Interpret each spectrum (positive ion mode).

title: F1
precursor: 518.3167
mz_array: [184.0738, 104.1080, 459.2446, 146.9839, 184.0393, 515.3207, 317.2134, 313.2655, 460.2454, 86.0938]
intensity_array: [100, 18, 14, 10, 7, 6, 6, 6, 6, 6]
ion: [null, "C5H14NO+", null, "C4H4O4P+", null, null, null, null, null, null]
Annotation: Ion formula probably C24H50NNaO7P+. A better scan would help confirm this. Confidence 0.75. Retention 238 s.

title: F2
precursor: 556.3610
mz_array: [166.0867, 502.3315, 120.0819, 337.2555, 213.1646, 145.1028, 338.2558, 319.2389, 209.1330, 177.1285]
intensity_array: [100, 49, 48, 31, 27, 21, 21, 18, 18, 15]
ion: ["C9H12NO2+", "C33H44NO3+ loss of 3 H2O", "C8H10N+", "C24H33O+", "C16H21+", null, "C16H36NO6+", null, "C16H17+", "C12H17O+"]
Annotation: Likely Phe-CA, CC(CCC(=O)NC(Cc1ccccc1)C(=O)O)C1CCC2C3C(O)CC4CC(O)CCC4(C)C3CC(O)C12C or a close isomer (C33H49NO6, [M+H]+). Likely class: Steroids and steroid derivatives. Confidence 0.84. Retention 170 s.

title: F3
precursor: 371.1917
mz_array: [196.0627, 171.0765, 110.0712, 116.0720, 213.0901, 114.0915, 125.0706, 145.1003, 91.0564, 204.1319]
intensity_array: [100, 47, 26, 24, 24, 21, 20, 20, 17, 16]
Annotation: Small ions: 116.0720 C5H10NO2+. Retention 104 s.

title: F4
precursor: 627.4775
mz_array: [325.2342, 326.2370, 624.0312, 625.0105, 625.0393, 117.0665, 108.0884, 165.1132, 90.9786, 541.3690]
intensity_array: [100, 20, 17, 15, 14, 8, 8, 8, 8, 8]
ion: ["C17H34NaO4+", null, null, null, null, null, null, "C7H17O4+", null, "C28H54NaO8+ loss of C6H14"]
Annotation: Ion formula probably C34H68NaO8+. A better scan would help confirm this. Confidence 0.63. Retention 264 s.

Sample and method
Organism: Mus musculus
Acquired on: impact
Run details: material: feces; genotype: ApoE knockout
Title: ApoE-Knockout Mice Hypoxia Antibiotics
